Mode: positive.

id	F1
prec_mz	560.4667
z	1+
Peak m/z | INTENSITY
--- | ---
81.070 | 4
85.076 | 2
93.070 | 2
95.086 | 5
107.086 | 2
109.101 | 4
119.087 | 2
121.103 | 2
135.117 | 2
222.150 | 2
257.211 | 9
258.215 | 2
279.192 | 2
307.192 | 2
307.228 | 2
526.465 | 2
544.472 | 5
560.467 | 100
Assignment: Best ion formula, uncertain: C35H62NO4+. Estimated probability 0.55. Eluted at 504 s.
Peaks: 81.070 C6H9+; 93.070 C7H9+; 95.086 C7H11+; 107.086 C8H11+; 109.101 C8H13+; 222.150 C13H20NO2+; 257.211 C15H29O3+; 307.192 C18H27O4+; 307.228 C19H31O3+; 560.467 C35H62NO4+ precursor

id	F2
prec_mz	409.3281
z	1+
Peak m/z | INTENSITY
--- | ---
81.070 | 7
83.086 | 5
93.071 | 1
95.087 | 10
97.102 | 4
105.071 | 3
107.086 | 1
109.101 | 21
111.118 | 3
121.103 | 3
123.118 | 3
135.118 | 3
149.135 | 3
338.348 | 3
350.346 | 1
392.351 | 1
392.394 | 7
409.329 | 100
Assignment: Tentatively the lipid MG 20:0 (C23H46O4, [M+Na]+). Another ion of the same compound would help confirm this. Estimated probability 0.58. Eluted at 506 s.
Peaks: 81.070 C6H9+; 83.086 C6H11+; 93.071 C7H9+; 97.102 C7H13+; 107.086 C8H11+; 109.101 C8H13+; 111.118 C8H15+; 409.329 C23H46NaO4+ precursor

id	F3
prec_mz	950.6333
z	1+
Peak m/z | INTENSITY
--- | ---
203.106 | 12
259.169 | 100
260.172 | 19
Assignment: Best ion formula, uncertain: C56H88NO11+. Estimated probability 0.51. Eluted at 501 s.
Peaks: 203.106 C13H15O2+; 259.169 C17H23O2+

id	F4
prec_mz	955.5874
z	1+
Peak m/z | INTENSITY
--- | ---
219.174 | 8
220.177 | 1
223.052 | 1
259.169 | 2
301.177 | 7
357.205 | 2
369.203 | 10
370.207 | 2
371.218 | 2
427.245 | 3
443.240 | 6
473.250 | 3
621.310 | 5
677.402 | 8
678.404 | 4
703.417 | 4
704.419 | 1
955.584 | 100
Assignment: Not annotated. Eluted at 502 s.

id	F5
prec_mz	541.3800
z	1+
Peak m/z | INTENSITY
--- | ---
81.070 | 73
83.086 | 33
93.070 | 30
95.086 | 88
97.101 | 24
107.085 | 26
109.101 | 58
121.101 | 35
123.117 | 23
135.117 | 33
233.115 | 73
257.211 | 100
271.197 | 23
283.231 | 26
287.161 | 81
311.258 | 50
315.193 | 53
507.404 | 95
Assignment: Low-mass fragments fit 109.101 C8H13+, 107.085 C8H11+, 97.101 C7H13+, 95.086 C7H11+, 93.070 C7H9+, 83.086 C6H11+, 81.070 C6H9+. Eluted at 503 s.

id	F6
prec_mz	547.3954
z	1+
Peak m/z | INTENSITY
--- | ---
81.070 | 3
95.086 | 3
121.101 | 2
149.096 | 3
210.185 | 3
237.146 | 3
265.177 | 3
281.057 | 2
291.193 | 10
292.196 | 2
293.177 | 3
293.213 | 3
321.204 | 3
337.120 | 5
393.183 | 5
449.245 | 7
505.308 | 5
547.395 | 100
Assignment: Low-mass fragments fit 95.086 C7H11+, 81.070 C6H9+. Eluted at 504 s.

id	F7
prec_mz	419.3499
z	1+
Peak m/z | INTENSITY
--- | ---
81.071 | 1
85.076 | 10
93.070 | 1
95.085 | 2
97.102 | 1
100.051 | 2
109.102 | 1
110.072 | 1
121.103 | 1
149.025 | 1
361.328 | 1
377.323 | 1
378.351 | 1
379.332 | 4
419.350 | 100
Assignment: Low-mass fragments fit 109.102 C8H13+, 97.102 C7H13+, 95.085 C7H11+, 93.070 C7H9+, 85.076 C4H9N2+, 81.071 C6H9+. Eluted at 505 s.

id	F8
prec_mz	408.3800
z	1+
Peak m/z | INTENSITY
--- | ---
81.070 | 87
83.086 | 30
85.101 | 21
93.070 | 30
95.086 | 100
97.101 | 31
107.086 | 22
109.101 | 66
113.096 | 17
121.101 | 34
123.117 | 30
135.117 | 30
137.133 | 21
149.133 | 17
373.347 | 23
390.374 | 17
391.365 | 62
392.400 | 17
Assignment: Low-mass fragments fit 137.133 C10H17+, 109.101 C8H13+, 107.086 C8H11+, 97.101 C7H13+, 95.086 C7H11+, 93.070 C7H9+, 85.101 C6H13+, 83.086 C6H11+, 81.070 C6H9+. Eluted at 500 s.

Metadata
Organisms in the study include: Homo sapiens, Propionibacterium acnes
MS platform: Q Exactive
Preparation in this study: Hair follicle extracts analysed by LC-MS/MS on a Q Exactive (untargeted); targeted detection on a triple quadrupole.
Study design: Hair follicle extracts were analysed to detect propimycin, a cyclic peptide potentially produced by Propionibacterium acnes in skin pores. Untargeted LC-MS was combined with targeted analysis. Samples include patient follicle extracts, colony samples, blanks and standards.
This injection: material: hair follicle extract
Study: hair follicles propimycin detection
